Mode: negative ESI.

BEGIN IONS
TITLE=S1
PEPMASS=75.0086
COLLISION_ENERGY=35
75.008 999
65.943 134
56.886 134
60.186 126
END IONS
Composition C2H3O3-; not identified further. This scan alone may not settle the call. Observed at 7.7 min.

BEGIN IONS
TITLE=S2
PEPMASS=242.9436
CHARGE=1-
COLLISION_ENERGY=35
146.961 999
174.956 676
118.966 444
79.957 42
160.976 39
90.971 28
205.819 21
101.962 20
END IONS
Reads as inorganic or metal-containing ion. Observed at 7.7 min.

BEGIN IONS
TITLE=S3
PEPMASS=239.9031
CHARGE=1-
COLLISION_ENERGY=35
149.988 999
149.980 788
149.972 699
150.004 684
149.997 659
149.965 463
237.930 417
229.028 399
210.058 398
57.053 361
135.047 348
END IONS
Ion formula probably C6HCl3NO3-. This scan alone may not settle the call. Much of the strong signal is not assigned to this ion. Observed at 7.7 min.

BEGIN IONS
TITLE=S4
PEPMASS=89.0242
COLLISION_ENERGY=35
89.024 999 precursor
71.014 59 C3H3O2-
54.135 14
84.687 12
END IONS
[M-H]- of C3H6O3; best candidate, uncertain: Lactic acid, CC(O)C(=O)O. This scan alone may not settle the call. Observed at 7.7 min.
Candidates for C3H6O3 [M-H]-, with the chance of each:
  Lactic acid, CC(O)C(=O)O 0.52
  Dihydroxyacetone, O=C(CO)CO 0.11
  something else 0.37

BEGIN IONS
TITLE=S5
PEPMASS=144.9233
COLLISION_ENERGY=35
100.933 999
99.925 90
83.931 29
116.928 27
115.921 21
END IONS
Reads as inorganic or metal-containing ion. Observed at 7.7 min.

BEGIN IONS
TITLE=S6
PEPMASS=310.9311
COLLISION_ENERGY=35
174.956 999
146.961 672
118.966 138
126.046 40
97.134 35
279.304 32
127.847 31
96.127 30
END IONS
Reads as inorganic or metal-containing ion. Observed at 7.7 min.

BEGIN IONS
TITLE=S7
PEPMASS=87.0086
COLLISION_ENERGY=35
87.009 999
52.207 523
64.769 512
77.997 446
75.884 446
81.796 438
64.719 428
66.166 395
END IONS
Ion formula probably C3H3O3-. This scan alone may not settle the call. Much of the strong signal is not assigned to this ion. Observed at 7.8 min.

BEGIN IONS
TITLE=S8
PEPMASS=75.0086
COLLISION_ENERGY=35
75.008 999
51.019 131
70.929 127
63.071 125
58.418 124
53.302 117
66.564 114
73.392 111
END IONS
Composition C2H3O3-; not identified further. This scan alone may not settle the call. Observed at 7.8 min.

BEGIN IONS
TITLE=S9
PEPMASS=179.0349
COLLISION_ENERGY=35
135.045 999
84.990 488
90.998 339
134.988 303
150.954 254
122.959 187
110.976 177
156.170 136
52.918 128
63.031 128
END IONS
C9H7O4-; most likely C9H8O4 as [M-H]-. No structure assigned. Much of the strong signal is not assigned to this ion. Observed at 7.8 min.

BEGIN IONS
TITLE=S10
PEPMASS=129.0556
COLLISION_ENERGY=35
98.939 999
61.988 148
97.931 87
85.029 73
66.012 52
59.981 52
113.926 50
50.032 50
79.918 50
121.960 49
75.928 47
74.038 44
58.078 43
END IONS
Ion formula probably C6H9O3-. Possibly formed in the source. Much of the strong signal is not assigned to this ion. Observed at 7.8 min.

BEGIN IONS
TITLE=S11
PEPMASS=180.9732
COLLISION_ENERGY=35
112.985 999 C2F3O2-
92.993 552
136.983 446 C2HF3NaO2-
93.034 85
92.920 83
180.973 67 precursor
63.962 61
112.069 49
163.970 49
END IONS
[M-H+HCOONa]- of C2HF3O2, probably Trifluoroacetic acid, O=C(O)C(F)(F)F. This ion alone may not settle the call. The spectrum may be mixed. Observed at 7.8 min.

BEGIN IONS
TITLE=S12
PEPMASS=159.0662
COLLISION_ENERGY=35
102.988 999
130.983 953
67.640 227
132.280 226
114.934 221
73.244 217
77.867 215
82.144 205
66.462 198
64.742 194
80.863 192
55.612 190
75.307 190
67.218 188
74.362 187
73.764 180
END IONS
Ion formula probably C7H11O4-. This scan alone may not settle the call. Much of the strong signal is not assigned to this ion. The spectrum may be mixed. Observed at 7.8 min.

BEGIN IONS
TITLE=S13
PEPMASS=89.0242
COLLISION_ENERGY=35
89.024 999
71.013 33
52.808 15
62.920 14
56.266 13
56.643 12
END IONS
Composition C3H5O3-; not identified further. Observed at 7.8 min.

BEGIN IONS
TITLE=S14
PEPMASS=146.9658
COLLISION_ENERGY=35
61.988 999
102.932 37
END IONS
Reads as inorganic or metal-containing ion. This scan alone may not settle the call. Observed at 7.8 min.

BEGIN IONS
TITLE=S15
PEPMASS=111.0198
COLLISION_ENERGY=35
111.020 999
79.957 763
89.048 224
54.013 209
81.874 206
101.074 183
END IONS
Ion formula probably C4H3N2O2-. This scan alone may not settle the call. Much of the strong signal is not assigned to this ion. Observed at 7.8 min.

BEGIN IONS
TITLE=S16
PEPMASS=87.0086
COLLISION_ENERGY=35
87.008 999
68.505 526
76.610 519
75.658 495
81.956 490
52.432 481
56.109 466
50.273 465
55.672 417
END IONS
Ion formula probably C3H3O3-. This scan alone may not settle the call. Much of the strong signal is not assigned to this ion. Observed at 7.8 min.

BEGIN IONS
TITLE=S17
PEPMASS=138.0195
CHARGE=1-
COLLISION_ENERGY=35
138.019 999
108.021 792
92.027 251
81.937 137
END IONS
C6H4NO3-; most likely C6H5NO3 as [M-H]-. No structure assigned. Observed at 7.8 min.

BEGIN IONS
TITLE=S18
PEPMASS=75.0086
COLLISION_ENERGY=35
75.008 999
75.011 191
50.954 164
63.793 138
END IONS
Ion formula probably C2H3O3-. This ion alone may not settle the call. Observed at 7.8 min.

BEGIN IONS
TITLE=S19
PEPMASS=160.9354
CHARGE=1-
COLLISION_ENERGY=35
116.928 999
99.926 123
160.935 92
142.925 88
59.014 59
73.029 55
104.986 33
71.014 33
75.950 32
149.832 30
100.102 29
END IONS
Reads as inorganic or metal-containing ion. Observed at 7.9 min.

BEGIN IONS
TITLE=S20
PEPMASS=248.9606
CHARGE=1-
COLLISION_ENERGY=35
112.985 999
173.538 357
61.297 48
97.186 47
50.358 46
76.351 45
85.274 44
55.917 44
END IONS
Reads as inorganic or metal-containing ion. This scan alone may not settle the call. Observed at 7.9 min.

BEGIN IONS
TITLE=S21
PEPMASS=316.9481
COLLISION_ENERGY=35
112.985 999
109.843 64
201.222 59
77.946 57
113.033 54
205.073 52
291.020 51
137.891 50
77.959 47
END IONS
Reads as inorganic or metal-containing ion. Observed at 7.9 min.

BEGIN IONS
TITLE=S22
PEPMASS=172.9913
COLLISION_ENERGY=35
93.034 999 C6H5O- from *Oc1ccccc1
111.081 504
79.957 99
172.992 96 precursor
83.050 95
129.092 89
119.040 41
66.026 40
156.980 40
73.877 38
END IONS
[M-H]- of C6H6O4S, probably Phenylsulfate, O=S(=O)(O)Oc1ccccc1. The spectrum may be mixed. Observed at 7.9 min.
Candidates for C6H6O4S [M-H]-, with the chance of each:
  Phenylsulfate, O=S(=O)(O)Oc1ccccc1 0.87
  something else 0.13

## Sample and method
Sample origin: Homo sapiens
Instrument: Thermo Fusion Tribrid Orbitrap
Clinical group: non-IBD control
Treatment: none (non-IBD control)
Material: colon biopsy
Run details: chromatography: Reversed phase; ACQUITY UPLC CSH C18 (100 x 1 mm, 1.7 um); factor: Control; sample source: Biopsy
Study: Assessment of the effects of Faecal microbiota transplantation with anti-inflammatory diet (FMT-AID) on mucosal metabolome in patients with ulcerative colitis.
